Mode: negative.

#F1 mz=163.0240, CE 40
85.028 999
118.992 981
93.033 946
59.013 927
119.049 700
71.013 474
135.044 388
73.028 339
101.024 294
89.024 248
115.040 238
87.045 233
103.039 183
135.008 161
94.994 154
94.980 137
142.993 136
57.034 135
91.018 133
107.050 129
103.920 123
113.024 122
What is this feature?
No confident formula. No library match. The spectrum may be mixed. Retention time: 0.5 min.

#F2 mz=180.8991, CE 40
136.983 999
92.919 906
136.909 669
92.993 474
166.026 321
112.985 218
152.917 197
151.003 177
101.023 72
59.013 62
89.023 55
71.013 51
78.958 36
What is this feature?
Precursor loses CO2 to 136.909. No confident formula. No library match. The spectrum may be mixed. Retention time: 0.6 min.

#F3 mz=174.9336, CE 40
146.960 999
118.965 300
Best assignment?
Likely inorganic or metal-containing ion. The spectrum may be mixed. Retention time: 0.6 min.

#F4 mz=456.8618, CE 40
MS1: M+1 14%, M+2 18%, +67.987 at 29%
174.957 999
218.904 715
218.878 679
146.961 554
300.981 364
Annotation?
Likely inorganic or metal-containing ion. Retention time: 0.6 min.

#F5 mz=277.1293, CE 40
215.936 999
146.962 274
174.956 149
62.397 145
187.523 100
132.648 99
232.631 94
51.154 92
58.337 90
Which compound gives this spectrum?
Ion formula probably C12H21O7-. Another ion of the same compound would help confirm this. Much of the strong signal is not assigned to this ion. The spectrum may be mixed. Retention time: 0.6 min.

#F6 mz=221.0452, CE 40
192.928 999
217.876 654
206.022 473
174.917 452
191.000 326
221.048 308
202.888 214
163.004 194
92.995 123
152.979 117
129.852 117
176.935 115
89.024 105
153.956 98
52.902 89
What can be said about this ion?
Ion formula probably C11H9O5-. This scan alone may not settle the call. Much of the strong signal is not assigned to this ion. The spectrum may be mixed. Retention time: 0.6 min.

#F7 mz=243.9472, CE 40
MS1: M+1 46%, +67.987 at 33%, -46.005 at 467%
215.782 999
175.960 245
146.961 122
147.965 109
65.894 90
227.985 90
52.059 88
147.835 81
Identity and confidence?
Likely inorganic or metal-containing ion. Retention time: 0.6 min.

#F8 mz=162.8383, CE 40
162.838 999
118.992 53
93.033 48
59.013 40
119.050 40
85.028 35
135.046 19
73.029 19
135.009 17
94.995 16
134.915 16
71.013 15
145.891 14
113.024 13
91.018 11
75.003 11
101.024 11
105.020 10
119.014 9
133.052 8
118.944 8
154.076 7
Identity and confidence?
No confident formula. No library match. The spectrum may be mixed. Retention time: 0.6 min.

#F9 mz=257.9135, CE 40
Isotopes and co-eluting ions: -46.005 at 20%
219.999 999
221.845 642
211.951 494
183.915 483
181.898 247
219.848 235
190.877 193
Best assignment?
Likely inorganic or metal-containing ion. Retention time: 0.6 min.

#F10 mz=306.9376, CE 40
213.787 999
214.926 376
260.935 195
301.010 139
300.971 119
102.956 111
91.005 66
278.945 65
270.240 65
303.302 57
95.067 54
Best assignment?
Likely inorganic or metal-containing ion. The spectrum may be mixed. Retention time: 0.6 min.

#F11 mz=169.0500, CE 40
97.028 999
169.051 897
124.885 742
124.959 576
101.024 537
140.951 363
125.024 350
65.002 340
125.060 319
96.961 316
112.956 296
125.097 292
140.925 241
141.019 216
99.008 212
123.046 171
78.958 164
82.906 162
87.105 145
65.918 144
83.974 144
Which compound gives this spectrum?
Precursor loses CO2 to 125.060. No confident formula. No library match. The spectrum may be mixed. Retention time: 0.6 min.

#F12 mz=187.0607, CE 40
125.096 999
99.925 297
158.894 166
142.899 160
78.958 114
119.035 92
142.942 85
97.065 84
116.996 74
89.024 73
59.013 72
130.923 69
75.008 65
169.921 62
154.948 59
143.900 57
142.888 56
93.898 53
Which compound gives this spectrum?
No confident formula. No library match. The spectrum may be mixed. Retention time: 0.7 min.

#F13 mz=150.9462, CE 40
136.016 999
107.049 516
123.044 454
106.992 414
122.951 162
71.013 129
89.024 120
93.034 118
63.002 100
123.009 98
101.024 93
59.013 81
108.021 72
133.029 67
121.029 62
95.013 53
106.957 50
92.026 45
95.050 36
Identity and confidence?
No confident formula. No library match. The spectrum may be mixed. Retention time: 0.7 min.

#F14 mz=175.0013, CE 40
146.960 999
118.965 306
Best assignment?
Ion formula probably C7H4NaO4-. Another ion of the same compound would help confirm this. Much of the strong signal is not assigned to this ion. The spectrum may be mixed. Retention time: 0.7 min.

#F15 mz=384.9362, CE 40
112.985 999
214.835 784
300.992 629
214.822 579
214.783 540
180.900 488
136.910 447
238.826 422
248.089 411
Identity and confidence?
Likely inorganic or metal-containing ion. The spectrum may be mixed. Retention time: 0.7 min.

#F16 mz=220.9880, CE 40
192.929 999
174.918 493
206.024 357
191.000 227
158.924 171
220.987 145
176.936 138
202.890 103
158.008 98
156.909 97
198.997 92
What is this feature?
Likely inorganic or metal-containing ion. The spectrum may be mixed. Retention time: 0.7 min.

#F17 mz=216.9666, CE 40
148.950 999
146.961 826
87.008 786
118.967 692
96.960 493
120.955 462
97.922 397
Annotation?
Likely inorganic or metal-containing ion. The spectrum may be mixed. Retention time: 0.7 min.

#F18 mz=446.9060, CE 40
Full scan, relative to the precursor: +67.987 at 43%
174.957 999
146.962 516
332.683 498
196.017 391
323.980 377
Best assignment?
Likely inorganic or metal-containing ion. Retention time: 0.8 min.

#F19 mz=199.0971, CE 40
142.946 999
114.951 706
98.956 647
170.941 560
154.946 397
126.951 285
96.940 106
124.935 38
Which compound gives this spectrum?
Ion formula probably C10H15O4-. Much of the strong signal is not assigned to this ion. The spectrum may be mixed. Retention time: 0.8 min.

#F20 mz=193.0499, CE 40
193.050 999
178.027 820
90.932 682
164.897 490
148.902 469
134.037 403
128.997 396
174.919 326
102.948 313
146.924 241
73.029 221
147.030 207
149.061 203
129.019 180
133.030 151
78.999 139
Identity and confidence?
No confident formula. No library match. The spectrum may be mixed. Retention time: 0.8 min.

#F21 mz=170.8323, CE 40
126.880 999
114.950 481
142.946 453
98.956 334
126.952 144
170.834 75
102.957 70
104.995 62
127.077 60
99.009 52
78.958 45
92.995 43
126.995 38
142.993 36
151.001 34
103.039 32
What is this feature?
Likely inorganic or metal-containing ion. The spectrum may be mixed. Retention time: 0.9 min.

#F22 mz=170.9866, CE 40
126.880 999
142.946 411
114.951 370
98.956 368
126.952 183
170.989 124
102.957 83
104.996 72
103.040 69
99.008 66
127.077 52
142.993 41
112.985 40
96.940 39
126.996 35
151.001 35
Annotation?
No confident formula. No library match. The spectrum may be mixed. Retention time: 0.9 min.

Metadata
Species: Triticum aestivum
Mass spectrometer: Thermo Q Exactive HF-X Orbitrap
Material: grain
Strain: Zhoumai 22
Extract: 80% methanol
Method: negative polarity, C18
This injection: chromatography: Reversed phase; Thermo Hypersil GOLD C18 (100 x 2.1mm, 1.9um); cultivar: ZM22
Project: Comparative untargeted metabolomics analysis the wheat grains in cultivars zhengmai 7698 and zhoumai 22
